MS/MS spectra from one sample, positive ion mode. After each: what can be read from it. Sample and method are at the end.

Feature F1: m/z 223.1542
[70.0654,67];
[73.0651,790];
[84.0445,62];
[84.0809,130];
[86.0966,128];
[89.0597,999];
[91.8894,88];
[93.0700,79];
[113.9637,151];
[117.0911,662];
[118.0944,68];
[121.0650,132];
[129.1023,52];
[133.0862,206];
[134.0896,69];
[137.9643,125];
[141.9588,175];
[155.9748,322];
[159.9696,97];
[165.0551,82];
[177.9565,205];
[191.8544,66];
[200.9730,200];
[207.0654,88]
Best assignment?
Fragments with one fitting formula: 133.0862 C6H13O3+, 129.1023 C6H13N2O+, 117.0911 C6H13O2+, 89.0597 C4H9O2+, 86.0966 C5H12N+, 84.0809 C5H10N+, 84.0445 C4H6NO+, 73.0651 C4H9O+, 70.0654 C4H8N+. Commonly read as 133.0862 (polyethylene glycol unit), 89.0597 (polyethylene glycol unit), though other structures fit. No formula scored well. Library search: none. tR 2.3 min.

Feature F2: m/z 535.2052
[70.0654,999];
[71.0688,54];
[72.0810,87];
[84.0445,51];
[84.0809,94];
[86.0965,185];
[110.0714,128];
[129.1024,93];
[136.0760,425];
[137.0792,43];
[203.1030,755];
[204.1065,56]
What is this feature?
Fragments with one fitting formula: 136.0760 C8H10NO+, 129.1024 C6H13N2O+, 110.0714 C5H8N3+, 86.0965 C5H12N+, 84.0809 C5H10N+, 84.0445 C4H6NO+, 72.0810 C4H10N+, 70.0654 C4H8N+. Commonly read as 136.0760 (tyrosine immonium), 86.0965 (leucine or isoleucine immonium), 70.0654 (proline immonium), though other structures fit. No formula scored well. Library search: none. tR 2.3 min.

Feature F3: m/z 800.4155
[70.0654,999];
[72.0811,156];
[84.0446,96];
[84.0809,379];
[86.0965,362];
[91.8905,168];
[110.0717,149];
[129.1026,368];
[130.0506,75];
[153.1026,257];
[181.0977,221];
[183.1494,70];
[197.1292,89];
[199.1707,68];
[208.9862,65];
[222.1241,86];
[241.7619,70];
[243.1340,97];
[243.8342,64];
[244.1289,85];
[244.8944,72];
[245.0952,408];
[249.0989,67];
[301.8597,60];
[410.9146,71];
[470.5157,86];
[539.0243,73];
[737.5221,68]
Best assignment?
Fragments with one fitting formula: 153.1026 C8H13N2O+, 129.1026 C6H13N2O+, 110.0717 C5H8N3+, 86.0965 C5H12N+, 84.0809 C5H10N+, 84.0446 C4H6NO+, 72.0811 C4H10N+, 70.0654 C4H8N+. Commonly read as 86.0965 (leucine or isoleucine immonium), 84.0809 (lysine or pipecolate immonium), 70.0654 (proline immonium), though other structures fit. No formula scored well. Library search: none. tR 2.3 min.

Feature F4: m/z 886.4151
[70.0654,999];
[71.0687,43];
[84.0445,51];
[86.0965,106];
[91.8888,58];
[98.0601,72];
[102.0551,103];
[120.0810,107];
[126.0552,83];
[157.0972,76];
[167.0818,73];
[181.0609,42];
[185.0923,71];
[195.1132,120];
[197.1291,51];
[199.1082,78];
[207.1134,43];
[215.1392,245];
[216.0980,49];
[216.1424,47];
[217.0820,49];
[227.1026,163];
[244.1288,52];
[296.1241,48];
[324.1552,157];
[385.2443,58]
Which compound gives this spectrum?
Tentative composition C37H60N9O16+. This ion alone may not settle the call. tR 2.3 min.
Fragment ions: 70.0654: C4H8N+ | 84.0445: C4H6NO+ | 86.0965: C5H12N+ | 98.0601: C5H8NO+ | 102.0551: C4H8NO2+ | 120.0810: C8H10N+ | 126.0552: C6H8NO2+ | 157.0972: C7H13N2O2+ | 167.0818: C8H11N2O2+ | 181.0609: C8H9N2O3+ | 185.0923: C8H13N2O3+ | 195.1132: C10H15N2O2+ | 197.1291: C10H17N2O2+ | 199.1082: C9H15N2O3+ | 207.1134: C11H15N2O2+ | 215.1392: C10H19N2O3+ | 216.0980: C8H14N3O4+ | 217.0820: C8H13N2O5+ | 227.1026: C10H15N2O4+ | 244.1288: C10H18N3O4+ | 296.1241: C13H18N3O5+ | 324.1552: C15H22N3O5+

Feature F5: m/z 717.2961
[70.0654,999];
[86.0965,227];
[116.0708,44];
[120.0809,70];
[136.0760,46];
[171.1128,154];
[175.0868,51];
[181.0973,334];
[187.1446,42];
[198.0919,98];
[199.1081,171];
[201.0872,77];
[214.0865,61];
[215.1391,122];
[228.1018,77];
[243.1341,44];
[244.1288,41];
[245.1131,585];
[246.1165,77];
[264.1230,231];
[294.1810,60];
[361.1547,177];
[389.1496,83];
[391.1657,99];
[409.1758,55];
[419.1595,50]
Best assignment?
Ion C34H45N4O13+, likely [M+H]+ of C34H44N4O13; structure open. tR 2.3 min.
Ranked candidates for C34H44N4O13 [M+H]+: 16% O=C(O)CCC(NC(=O)C1CCCN1C(=O)C(Cc1ccc(O)cc1)NC(=O)C(Cc1ccccc1)NCC(=O)C(O)C(O)C(O)CO)C(=O)O (in silico) | 84% something else
Fragment ions: 70.0654: C4H8N+ | 86.0965: C5H12N+ | 116.0708: C5H10NO2+ | 120.0809: C8H10N+ | 136.0760: C8H10NO+ | 171.1128: C8H15N2O2+ | 175.0868: C10H11N2O+ | 181.0973: C9H13N2O2+ | 187.1446: C9H19N2O2+ | 198.0919: C13H12NO+ | 199.1081: C9H15N2O3+ | 201.0872: C8H13N2O4+ | 214.0865: C13H12NO2+ | 215.1391: C10H19N2O3+ | 228.1018: C14H14NO2+ | 243.1341: C11H19N2O4+ | 244.1288: C10H18N3O4+ | 245.1131: C10H17N2O5+ | 264.1230: C14H18NO4+ | 294.1810: C15H24N3O3+ | 361.1547: C22H21N2O3+ | 389.1496: C23H21N2O4+ | 391.1657: C23H23N2O4+ | 409.1758: C23H25N2O5+ | 419.1595: C24H23N2O5+

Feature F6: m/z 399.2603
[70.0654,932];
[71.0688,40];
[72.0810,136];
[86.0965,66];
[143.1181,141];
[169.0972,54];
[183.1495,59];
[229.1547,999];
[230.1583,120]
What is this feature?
[M+H]+ of C19H34N4O5; a weak lead is CCC(C)C(NC(=O)C1CCCN1C(=O)C(NC(=O)C(C)N)C(C)C)C(=O)O or something close to it. tR 2.4 min.
Ranked candidates for C19H34N4O5 [M+H]+: 36% CCC(C)C(NC(=O)C1CCCN1C(=O)C(NC(=O)C(C)N)C(C)C)C(=O)O | 3% CC(C)CC(NC(=O)C1CCCN1C(=O)C(NC(=O)C(C)N)C(C)C)C(=O)O (in silico) | 61% something else
Fragment ions: 70.0654: C4H8N+ | 72.0810: C4H10N+ | 86.0965: C5H12N+ | 143.1181: C7H15N2O+ | 169.0972: C8H13N2O2+ | 183.1495: C10H19N2O+ | 229.1547: C11H21N2O3+ (loss of C8H14N2O2)

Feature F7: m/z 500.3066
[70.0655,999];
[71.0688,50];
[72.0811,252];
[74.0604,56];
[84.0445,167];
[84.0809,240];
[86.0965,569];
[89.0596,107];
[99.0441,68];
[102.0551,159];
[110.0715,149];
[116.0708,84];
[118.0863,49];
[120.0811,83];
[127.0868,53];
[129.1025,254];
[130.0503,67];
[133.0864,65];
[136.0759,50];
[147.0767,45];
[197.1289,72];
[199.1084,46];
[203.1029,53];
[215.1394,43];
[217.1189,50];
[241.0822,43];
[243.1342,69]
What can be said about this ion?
Ion C23H42N5O7+, likely [M+H]+ of C23H41N5O7; structure open. This scan alone may not settle the call. tR 2.5 min.
Fragment ions: 70.0655: C4H8N+ | 72.0811: C4H10N+ | 74.0604: C3H8NO+ | 84.0445: C4H6NO+ | 84.0809: C5H10N+ | 86.0965: C5H12N+ | 89.0596: C4H9O2+ | 99.0441: C5H7O2+ | 102.0551: C4H8NO2+ | 110.0715: C5H8N3+ | 116.0708: C5H10NO2+ | 118.0863: C5H12NO2+ | 120.0811: C8H10N+ | 127.0868: C6H11N2O+ | 129.1025: C6H13N2O+ | 130.0503: C5H8NO3+ | 133.0864: C6H13O3+ | 136.0759: C8H10NO+ | 147.0767: C5H11N2O3+ | 197.1289: C10H17N2O2+ | 199.1084: C9H15N2O3+ | 203.1029: C8H15N2O4+ | 215.1394: C10H19N2O3+ | 217.1189: C9H17N2O4+ | 241.0822: C10H13N2O5+ | 243.1342: C11H19N2O4+

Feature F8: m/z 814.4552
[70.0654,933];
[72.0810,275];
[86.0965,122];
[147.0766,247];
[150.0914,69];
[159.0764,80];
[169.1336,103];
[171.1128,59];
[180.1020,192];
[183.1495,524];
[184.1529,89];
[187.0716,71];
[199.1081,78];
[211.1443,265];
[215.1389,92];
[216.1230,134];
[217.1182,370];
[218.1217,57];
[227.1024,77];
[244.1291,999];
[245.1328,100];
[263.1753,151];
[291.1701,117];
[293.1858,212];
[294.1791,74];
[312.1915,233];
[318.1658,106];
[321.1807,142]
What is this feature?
Fragments with one fitting formula: 171.1128 C8H15N2O2+, 169.1336 C9H17N2O+, 159.0764 C6H11N2O3+, 150.0914 C9H12NO+, 147.0766 C5H11N2O3+, 86.0965 C5H12N+, 72.0810 C4H10N+, 70.0654 C4H8N+. Commonly read as 70.0654 (proline immonium), though other structures fit. No formula scored well. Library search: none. tR 2.5 min.

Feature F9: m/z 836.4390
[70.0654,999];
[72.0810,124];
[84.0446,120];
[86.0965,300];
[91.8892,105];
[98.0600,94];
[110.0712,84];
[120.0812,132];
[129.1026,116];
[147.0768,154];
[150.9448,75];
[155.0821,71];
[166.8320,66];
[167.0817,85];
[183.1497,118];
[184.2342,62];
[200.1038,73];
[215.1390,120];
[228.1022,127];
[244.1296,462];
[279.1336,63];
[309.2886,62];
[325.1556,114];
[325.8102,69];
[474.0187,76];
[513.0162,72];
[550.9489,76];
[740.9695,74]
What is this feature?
Fragments with one fitting formula: 167.0817 C8H11N2O2+, 155.0821 C7H11N2O2+, 147.0768 C5H11N2O3+, 129.1026 C6H13N2O+, 120.0812 C8H10N+, 110.0712 C5H8N3+, 98.0600 C5H8NO+, 86.0965 C5H12N+, 84.0446 C4H6NO+, 72.0810 C4H10N+, 70.0654 C4H8N+. Commonly read as 86.0965 (leucine or isoleucine immonium), 70.0654 (proline immonium), though other structures fit. No formula scored well. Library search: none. tR 2.5 min.

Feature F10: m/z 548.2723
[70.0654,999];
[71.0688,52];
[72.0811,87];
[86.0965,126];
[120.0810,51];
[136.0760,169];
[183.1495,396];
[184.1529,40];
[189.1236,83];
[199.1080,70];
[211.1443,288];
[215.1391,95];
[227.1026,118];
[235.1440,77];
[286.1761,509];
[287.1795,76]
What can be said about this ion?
Fragments with one fitting formula: 136.0760 C8H10NO+, 120.0810 C8H10N+, 86.0965 C5H12N+, 72.0811 C4H10N+, 70.0654 C4H8N+. Commonly read as 136.0760 (tyrosine immonium), 70.0654 (proline immonium), though other structures fit. No formula scored well. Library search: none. tR 2.5 min.

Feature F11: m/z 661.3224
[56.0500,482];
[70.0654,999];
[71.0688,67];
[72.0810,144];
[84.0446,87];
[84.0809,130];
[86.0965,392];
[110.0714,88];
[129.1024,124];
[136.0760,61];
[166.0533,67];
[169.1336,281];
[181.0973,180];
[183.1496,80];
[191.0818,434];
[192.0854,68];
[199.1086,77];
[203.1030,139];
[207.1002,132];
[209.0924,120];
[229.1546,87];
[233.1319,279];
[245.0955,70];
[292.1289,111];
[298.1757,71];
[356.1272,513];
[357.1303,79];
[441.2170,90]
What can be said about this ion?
Fragments with one fitting formula: 169.1336 C9H17N2O+, 136.0760 C8H10NO+, 129.1024 C6H13N2O+, 110.0714 C5H8N3+, 86.0965 C5H12N+, 84.0809 C5H10N+, 84.0446 C4H6NO+, 72.0810 C4H10N+, 70.0654 C4H8N+, 56.0500 C3H6N+. Commonly read as 86.0965 (leucine or isoleucine immonium), 70.0654 (proline immonium), though other structures fit. No formula scored well. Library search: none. tR 2.6 min.

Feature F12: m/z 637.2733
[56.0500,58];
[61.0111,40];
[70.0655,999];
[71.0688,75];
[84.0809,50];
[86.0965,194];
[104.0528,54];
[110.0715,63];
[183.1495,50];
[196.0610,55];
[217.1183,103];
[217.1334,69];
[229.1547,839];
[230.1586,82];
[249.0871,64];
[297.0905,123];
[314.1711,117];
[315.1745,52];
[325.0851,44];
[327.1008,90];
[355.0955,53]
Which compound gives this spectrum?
Fragments with one fitting formula: 110.0715 C5H8N3+, 86.0965 C5H12N+, 70.0655 C4H8N+, 56.0500 C3H6N+. Commonly read as 86.0965 (leucine or isoleucine immonium), 70.0655 (proline immonium), though other structures fit. No formula scored well. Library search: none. tR 2.6 min.

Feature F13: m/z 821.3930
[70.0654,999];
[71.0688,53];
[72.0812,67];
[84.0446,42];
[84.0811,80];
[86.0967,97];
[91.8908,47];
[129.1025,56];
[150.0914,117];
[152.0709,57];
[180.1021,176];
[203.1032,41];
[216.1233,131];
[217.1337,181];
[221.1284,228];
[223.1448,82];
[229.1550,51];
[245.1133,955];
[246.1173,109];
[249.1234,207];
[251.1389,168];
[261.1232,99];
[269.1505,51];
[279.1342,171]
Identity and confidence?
Tentative composition C38H57N6O14+. tR 2.6 min.
Fragment ions: 70.0654: C4H8N+ | 72.0812: C4H10N+ | 84.0446: C4H6NO+ | 84.0811: C5H10N+ | 86.0967: C5H12N+ | 129.1025: C6H13N2O+ | 150.0914: C9H12NO+ | 152.0709: C8H10NO2+ | 180.1021: C10H14NO2+ | 203.1032: C8H15N2O4+ | 216.1233: C10H18NO4+ | 217.1337: C13H17N2O+ | 221.1284: C12H17N2O2+ | 223.1448: C12H19N2O2+ | 229.1550: C11H21N2O3+ | 245.1133: C10H17N2O5+ | 249.1234: C13H17N2O3+ | 251.1389: C13H19N2O3+ | 261.1232: C14H17N2O3+ | 279.1342: C14H19N2O4+

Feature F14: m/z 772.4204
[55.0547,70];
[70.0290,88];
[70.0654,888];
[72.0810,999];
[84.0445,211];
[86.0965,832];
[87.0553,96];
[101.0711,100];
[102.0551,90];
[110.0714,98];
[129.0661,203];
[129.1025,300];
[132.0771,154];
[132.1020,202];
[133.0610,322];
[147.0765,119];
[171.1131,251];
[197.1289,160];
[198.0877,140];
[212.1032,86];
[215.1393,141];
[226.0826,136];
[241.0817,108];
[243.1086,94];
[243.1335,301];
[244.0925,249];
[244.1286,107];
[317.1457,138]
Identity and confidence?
Tentative composition C33H58N9O12+. tR 2.6 min.
Fragment ions: 55.0547: C4H7+ | 70.0290: C3H4NO+ | 70.0654: C4H8N+ | 72.0810: C4H10N+ | 84.0445: C4H6NO+ | 86.0965: C5H12N+ | 87.0553: C3H7N2O+ | 101.0711: C4H9N2O+ | 102.0551: C4H8NO2+ | 110.0714: C5H8N3+ | 129.0661: C5H9N2O2+ | 129.1025: C6H13N2O+ | 132.0771: C4H10N3O2+ | 132.1020: C6H14NO2+ | 133.0610: C4H9N2O3+ | 147.0765: C5H11N2O3+ | 171.1131: C8H15N2O2+ | 197.1289: C10H17N2O2+ | 198.0877: C8H12N3O3+ | 212.1032: C9H14N3O3+ | 215.1393: C10H19N2O3+ | 226.0826: C9H12N3O4+ | 241.0817: C10H13N2O5+ | 243.1335: C11H19N2O4+ | 244.0925: C9H14N3O5+ | 244.1286: C10H18N3O4+ | 317.1457: C12H21N4O6+

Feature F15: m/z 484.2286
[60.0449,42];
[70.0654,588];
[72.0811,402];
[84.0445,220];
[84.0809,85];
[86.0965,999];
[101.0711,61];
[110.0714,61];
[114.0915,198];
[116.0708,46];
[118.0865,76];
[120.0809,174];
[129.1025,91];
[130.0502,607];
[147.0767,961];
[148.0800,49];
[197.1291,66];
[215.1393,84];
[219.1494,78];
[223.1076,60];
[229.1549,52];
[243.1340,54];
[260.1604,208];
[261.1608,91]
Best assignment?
Ranked ion formulas (unconfirmed): C22H34N3O9+ 0.52. The first would be C22H33N3O9 as [M+H]+. If C22H34N3O9+: main product ions: 260.1604 C11H22N3O4+, 243.1340 C11H19N2O4+, 229.1549 C11H21N2O3+, 223.1076 C11H15N2O3+, 219.1494 C13H19N2O+, 215.1393 C10H19N2O3+, 197.1291 C10H17N2O2+, 147.0767 C5H11N2O3+, 130.0502 C5H8NO3+, 129.1025 C6H13N2O+, 120.0809 C8H10N+, 118.0865 C5H12NO2+, 116.0708 C5H10NO2+, 114.0915 C6H12NO+, 110.0714 C5H8N3+, 101.0711 C4H9N2O+, 86.0965 C5H12N+, 84.0809 C5H10N+, 84.0445 C4H6NO+, 72.0811 C4H10N+, 70.0654 C4H8N+, 60.0449 C2H6NO+. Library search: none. tR 2.7 min.

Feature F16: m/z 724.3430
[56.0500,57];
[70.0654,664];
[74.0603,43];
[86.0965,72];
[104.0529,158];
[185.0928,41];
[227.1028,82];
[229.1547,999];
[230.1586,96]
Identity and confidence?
Fragments with one fitting formula: 86.0965 C5H12N+, 70.0654 C4H8N+, 56.0500 C3H6N+. Commonly read as 70.0654 (proline immonium), though other structures fit. No formula scored well. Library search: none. tR 2.8 min.

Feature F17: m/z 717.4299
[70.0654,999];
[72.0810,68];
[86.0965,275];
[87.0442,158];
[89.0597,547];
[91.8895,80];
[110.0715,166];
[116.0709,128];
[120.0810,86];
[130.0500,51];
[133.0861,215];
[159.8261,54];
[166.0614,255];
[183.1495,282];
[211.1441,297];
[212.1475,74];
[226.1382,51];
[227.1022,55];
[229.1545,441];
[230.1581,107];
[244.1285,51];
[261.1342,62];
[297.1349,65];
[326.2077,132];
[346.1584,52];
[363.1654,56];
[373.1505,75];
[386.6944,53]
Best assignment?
Fragments with one fitting formula: 133.0861 C6H13O3+, 130.0500 C5H8NO3+, 120.0810 C8H10N+, 116.0709 C5H10NO2+, 110.0715 C5H8N3+, 89.0597 C4H9O2+, 87.0442 C4H7O2+, 86.0965 C5H12N+, 72.0810 C4H10N+, 70.0654 C4H8N+. Commonly read as 133.0861 (polyethylene glycol unit), 110.0715 (histidine immonium), 89.0597 (polyethylene glycol unit), though other structures fit. No formula scored well. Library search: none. tR 3.4 min.

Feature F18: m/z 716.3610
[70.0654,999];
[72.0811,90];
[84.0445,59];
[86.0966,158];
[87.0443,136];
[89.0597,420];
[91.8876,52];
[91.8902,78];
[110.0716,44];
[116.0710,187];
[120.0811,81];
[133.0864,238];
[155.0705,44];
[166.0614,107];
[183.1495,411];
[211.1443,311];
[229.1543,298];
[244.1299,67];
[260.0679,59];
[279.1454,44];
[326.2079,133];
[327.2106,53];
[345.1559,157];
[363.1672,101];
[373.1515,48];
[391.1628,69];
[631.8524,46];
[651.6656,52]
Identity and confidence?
Fragments with one fitting formula: 133.0864 C6H13O3+, 120.0811 C8H10N+, 116.0710 C5H10NO2+, 89.0597 C4H9O2+, 87.0443 C4H7O2+, 86.0966 C5H12N+, 84.0445 C4H6NO+, 72.0811 C4H10N+, 70.0654 C4H8N+. Commonly read as 133.0864 (polyethylene glycol unit), 89.0597 (polyethylene glycol unit), 86.0966 (leucine or isoleucine immonium), though other structures fit. No formula scored well. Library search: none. tR 3.4 min.

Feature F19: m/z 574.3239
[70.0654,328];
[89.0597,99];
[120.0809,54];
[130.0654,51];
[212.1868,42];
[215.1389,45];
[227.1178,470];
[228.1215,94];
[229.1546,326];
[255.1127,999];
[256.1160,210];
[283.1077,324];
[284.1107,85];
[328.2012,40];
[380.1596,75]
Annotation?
Fragments with one fitting formula: 130.0654 C9H8N+, 120.0809 C8H10N+, 89.0597 C4H9O2+, 70.0654 C4H8N+. Commonly read as 70.0654 (proline immonium), though other structures fit. No formula scored well. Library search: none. tR 3.6 min.

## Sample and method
Organism: Lactobacillus gasseri
MS platform: Q Exactive
Preparation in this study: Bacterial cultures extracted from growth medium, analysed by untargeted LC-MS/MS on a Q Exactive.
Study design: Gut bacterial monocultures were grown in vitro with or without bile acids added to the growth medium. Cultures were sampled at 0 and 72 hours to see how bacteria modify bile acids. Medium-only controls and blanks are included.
Treatment: no bile acids (control)
Strain: G000014425 | Lactobacillus gasseri ATCC 33323 = JCM 1131
Material: bacterial culture
Time: 0 h
Title: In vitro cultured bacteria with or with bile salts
